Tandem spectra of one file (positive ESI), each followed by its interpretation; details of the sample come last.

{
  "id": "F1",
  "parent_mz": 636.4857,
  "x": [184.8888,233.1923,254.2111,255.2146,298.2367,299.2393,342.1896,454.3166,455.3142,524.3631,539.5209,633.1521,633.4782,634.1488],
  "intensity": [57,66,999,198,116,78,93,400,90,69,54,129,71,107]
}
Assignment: Candidate ion formulas, none certain: C37H66NO7+ (score 0.10, explains 46%). RT = 9.2 min

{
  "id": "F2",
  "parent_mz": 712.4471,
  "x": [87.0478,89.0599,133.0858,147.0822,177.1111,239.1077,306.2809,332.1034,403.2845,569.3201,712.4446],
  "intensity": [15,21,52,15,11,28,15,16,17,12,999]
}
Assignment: Low-mass fragments fit 133.0858 C6H13O3+, 89.0599 C4H9O2+. Commonly read as 133.0858 (polyethylene glycol unit), 89.0599 (polyethylene glycol unit), though other structures fit. RT = 7.9 min

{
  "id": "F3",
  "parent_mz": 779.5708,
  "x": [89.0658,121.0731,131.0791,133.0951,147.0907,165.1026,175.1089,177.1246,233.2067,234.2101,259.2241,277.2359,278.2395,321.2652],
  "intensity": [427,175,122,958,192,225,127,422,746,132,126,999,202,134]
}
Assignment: No confident match or formula. RT = 6.5 min

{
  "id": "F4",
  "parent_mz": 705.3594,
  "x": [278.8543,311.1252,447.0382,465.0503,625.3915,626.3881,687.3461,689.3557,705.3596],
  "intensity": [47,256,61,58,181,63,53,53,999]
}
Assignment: Precursor loses H2O to 687.3461, HPO3 to 625.3915. Candidate ion formulas, none certain: C32H59NaO13P+ (score 0.28, explains 60%). RT = 6.0 min

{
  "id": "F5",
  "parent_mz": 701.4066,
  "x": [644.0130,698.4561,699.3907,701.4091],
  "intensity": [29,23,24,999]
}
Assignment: Tentative composition C34H62NaO13+. This ion alone may not settle the call. RT = 5.6 min

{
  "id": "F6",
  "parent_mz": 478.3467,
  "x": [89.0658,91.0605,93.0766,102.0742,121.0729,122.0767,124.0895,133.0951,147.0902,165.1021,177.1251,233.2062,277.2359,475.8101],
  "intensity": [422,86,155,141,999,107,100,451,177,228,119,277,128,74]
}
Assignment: Low-mass fragments fit 165.1021 C9H13N2O+. RT = 6.5 min

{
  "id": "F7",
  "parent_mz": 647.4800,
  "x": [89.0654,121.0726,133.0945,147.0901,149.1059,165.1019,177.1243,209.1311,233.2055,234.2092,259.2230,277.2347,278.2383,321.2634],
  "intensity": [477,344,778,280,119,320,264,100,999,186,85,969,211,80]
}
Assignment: Low-mass fragments fit 165.1019 C9H13N2O+. RT = 6.6 min

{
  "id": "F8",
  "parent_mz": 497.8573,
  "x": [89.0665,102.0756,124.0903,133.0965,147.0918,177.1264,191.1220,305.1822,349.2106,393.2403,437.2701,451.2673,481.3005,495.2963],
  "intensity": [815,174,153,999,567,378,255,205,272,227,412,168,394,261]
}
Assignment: Low-mass fragments fit 147.0918 C9H11N2+, 133.0965 C5H13N2O2+. RT = 6.1 min

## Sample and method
Organism or sample type: Homo sapiens
Acquired on: maXis
Preparation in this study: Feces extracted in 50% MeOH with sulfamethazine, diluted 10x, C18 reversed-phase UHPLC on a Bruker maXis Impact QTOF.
Method: C18 RP-UHPLC, Bruker maXis Impact
Material: feces
Extract: 50% methanol
Treatment: no buffer
Clinical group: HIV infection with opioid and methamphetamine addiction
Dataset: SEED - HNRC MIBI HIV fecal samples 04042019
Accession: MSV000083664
